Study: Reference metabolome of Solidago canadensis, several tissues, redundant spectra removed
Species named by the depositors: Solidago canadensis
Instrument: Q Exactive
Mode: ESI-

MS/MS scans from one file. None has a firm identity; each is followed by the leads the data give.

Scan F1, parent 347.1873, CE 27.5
{"Mz": [59.0127, 71.0491, 83.0491, 97.0285, 109.0283, 121.0652, 123.0808, 127.0758, 133.1016, 189.0919, 191.0711, 205.0871, 217.1597, 219.1394, 245.1185, 263.1294, 275.1294, 285.1862, 303.1974, 329.1765, 330.1810, 347.1871], "rel": [8, 35, 3, 12, 4, 5, 19, 15, 3, 34, 6, 7, 4, 7, 6, 14, 7, 3, 15, 28, 3, 100], "annotation": ["", "", "", "", "", "C8H9O-", "", "", "C10H13-", "C12H13O2-", "C11H11O3-", "C12H13O3-", "C15H21O-", "C14H19O2-", "C15H17O3-", "C15H19O4- (C5H8O lost)", "C16H19O4- (C4H8O lost)", "C19H25O2- (CH2O3 lost)", "C19H27O3- (CO2 lost)", "C20H25O4- (H2O lost)", "", "C20H27O5- precursor"]}
Annotation: The ion is C20H27O5-.

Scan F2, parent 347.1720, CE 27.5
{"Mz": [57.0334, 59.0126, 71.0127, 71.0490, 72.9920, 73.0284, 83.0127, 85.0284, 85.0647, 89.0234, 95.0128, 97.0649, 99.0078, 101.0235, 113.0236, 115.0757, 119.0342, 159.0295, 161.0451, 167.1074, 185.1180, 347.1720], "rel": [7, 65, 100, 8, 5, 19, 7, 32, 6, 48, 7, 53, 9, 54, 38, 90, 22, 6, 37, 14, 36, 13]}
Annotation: Formula candidates: C17H23N4O4- (score 0.21, explains 100%).

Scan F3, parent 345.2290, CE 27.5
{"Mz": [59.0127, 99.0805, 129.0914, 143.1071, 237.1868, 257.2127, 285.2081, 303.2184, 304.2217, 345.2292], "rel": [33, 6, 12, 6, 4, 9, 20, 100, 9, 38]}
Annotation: Losses from the precursor: C2H2O to 303.2184, C2H4O2 to 285.2081.

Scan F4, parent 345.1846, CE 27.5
{"Mz": [59.0127, 61.9869, 83.0493, 84.0934, 133.0287, 139.0920, 140.1065, 171.1025, 248.9613, 273.1897, 290.9731, 291.1974, 301.1820, 309.2079, 310.2114], "rel": [33, 7, 6, 5, 6, 6, 6, 31, 9, 7, 6, 82, 13, 100, 10], "annotation": ["", "", "", "", "", "", "", "C9H15O3-", "", "", "", "C18H27O3- (H3ClO lost)", "", "C18H29O4- (HCl lost)", ""]}
Annotation: Likely formula C18H30O4 ([M+Cl]-, ion C18H30ClO4-). Likely class: Fatty Acyls.

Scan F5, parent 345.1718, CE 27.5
{"Mz": [59.0127, 85.0284, 87.0440, 93.0701, 97.0286, 121.0653, 149.0968, 161.0964, 163.1485, 171.1025, 185.1183, 189.1285, 207.1387, 213.1284, 215.1448, 235.1339, 273.1869, 283.1718, 301.1813, 317.1763, 327.1615, 345.1709], "rel": [31, 19, 13, 10, 96, 34, 20, 7, 6, 7, 14, 19, 33, 37, 23, 15, 11, 6, 40, 16, 18, 100], "annotation": ["", "", "", "", "", "C8H9O-", "C10H13O-", "", "", "C9H15O3-", "C10H17O3-", "C13H17O-", "C13H19O2-", "C15H17O-", "C15H19O-", "C14H19O3-", "C18H25O2- (C2O3 lost)", "C19H23O2- (CH2O3 lost)", "C19H25O3- (CO2 lost)", "C19H25O4- (CO lost)", "C20H23O4- (H2O lost)", "C20H25O5- precursor"]}
Annotation: Ion formula probably C20H25O5-.

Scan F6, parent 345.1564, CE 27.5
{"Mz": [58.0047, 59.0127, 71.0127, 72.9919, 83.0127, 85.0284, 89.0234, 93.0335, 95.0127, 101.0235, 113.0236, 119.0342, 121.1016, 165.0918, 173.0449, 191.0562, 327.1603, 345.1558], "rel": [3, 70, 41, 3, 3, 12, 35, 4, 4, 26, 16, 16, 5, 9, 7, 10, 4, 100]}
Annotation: Formula candidates: C17H21N4O4- (score 0.27, explains 86%).

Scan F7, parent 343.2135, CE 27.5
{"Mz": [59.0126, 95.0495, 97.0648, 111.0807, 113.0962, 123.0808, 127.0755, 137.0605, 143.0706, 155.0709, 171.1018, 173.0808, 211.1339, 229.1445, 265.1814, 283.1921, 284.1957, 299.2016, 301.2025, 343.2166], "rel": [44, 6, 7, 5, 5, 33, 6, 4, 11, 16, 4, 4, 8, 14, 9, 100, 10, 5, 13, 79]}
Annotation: Losses from the precursor: C2H2O to 301.2025, C2H4O2 to 283.1921.

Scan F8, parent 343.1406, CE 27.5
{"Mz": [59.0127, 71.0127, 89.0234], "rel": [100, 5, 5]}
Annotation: Formula candidates: C17H19N4O4- (score 0.16, explains 100%).

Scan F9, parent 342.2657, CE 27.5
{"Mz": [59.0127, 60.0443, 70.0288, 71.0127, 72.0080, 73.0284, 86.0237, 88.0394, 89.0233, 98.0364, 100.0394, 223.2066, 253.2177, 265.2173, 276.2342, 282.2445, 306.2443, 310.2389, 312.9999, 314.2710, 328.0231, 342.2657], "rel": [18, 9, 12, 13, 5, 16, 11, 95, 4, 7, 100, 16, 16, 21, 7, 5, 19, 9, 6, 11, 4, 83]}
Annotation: Losses from the precursor: CO to 314.2710, 2 H2O to 306.2443. Small ions: 98.0364 C3H4N3O-.

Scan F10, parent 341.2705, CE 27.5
{"Mz": [59.0126, 71.0127, 89.0234, 185.0064, 279.2698, 280.2733, 323.2596, 341.2701], "rel": [5, 5, 5, 3, 63, 6, 20, 100], "annotation": ["", "", "", "", "C19H35O- (CH2O3 lost)", "", "C20H35O3- (H2O lost)", "C20H37O4- precursor"]}
Annotation: Ion formula probably C20H37O4-. The call may need more than this one scan.

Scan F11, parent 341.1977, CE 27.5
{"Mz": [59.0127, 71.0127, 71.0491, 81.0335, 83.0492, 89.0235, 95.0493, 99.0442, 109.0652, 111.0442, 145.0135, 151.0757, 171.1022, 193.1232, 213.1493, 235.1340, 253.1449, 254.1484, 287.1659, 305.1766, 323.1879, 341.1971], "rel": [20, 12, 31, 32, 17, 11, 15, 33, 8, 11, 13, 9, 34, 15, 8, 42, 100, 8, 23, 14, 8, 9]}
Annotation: Losses from the precursor: 2 H2O to 305.1766, 3 H2O to 287.1659.

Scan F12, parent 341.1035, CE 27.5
{"Mz": [59.0127, 71.0127, 89.0234, 91.0181, 96.9922, 115.0546, 123.0444, 134.0367, 147.0444, 159.0446, 179.0562, 193.0504, 235.0766, 236.0835, 237.0922, 238.1001, 263.0717, 264.0796, 279.1035, 308.0701, 323.0934, 341.1041], "rel": [8, 7, 6, 4, 7, 5, 13, 16, 7, 7, 3, 6, 19, 7, 9, 4, 5, 15, 10, 3, 6, 100], "annotation": ["", "", "", "", "", "", "", "C8H6O2-•", "", "C10H7O2-", "", "C10H9O4-", "C16H11O2-", "", "C16H13O2-", "C16H14O2-•", "C17H11O3- (C2H6O3 lost)", "C17H12O3-•", "C18H15O3- (CH2O3 lost)", "C18H12O5-•", "C19H15O5- (H2O lost)", "C19H17O6- precursor"]}
Annotation: Likely formula C19H18O6 ([M-H]-, ion C19H17O6-).

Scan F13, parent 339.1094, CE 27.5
{"Mz": [59.0126, 85.0285, 93.0337, 119.0493, 132.0211, 133.0289, 134.0367, 137.0234, 149.0602, 160.0161, 163.0394, 175.0396, 176.0422, 177.0196, 178.0268, 191.0561, 193.0497, 193.0718, 264.0643, 279.0881, 280.0919, 339.1093], "rel": [75, 8, 6, 8, 19, 27, 74, 6, 34, 100, 8, 100, 7, 8, 5, 14, 52, 6, 17, 78, 8, 70], "annotation": ["", "", "", "", "", "C8H5O2-", "C8H6O2-•", "", "C9H9O2-", "", "", "C10H7O3-", "", "C9H5O4-", "", "C7H11O6-", "", "C7H13O6-", "C13H12O6-•", "C14H15O6- (C2H4O2 lost)", "", "C16H19O8- precursor"]}
Annotation: Ion formula probably C16H19O8-. Likely class: Cinnamic acids and derivatives.

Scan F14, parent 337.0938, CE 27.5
{"Mz": [87.0077, 93.0336, 119.0494, 163.0397, 173.0451, 191.0558, 337.0933], "rel": [5, 15, 4, 7, 8, 100, 5], "annotation": ["", "", "", "C9H7O3-", "C7H9O5-", "C7H11O6-", "C16H17O8- precursor"]}
Annotation: [M-H]- of C16H18O8; best candidate, uncertain: O=C(C=Cc1ccc(O)cc1)OC1CC(O)(C(=O)O)CC(O)C1O. Likely class: Organooxygen compounds.
Possible structures for C16H18O8 [M-H]- (probability): O=C(C=Cc1ccc(O)cc1)OC1CC(O)(C(=O)O)CC(O)C1O: 0.60; O=C(C=Cc1ccc(O)cc1)OC1(C(=O)O)CC(O)C(O)C(O)C1: 0.08; 4-P-Coumaroylquinic acid, O=C(C=Cc1ccc(O)cc1)OC1C(O)CC(O)(C(=O)O)CC1O: 0.03; other: 0.29

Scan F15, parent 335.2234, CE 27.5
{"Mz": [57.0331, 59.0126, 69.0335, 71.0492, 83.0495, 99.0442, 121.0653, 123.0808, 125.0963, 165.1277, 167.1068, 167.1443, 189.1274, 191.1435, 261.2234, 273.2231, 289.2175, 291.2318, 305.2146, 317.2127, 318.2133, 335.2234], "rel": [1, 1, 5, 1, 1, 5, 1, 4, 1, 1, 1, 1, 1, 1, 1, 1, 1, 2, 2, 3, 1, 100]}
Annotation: The ion is C20H31O4-.
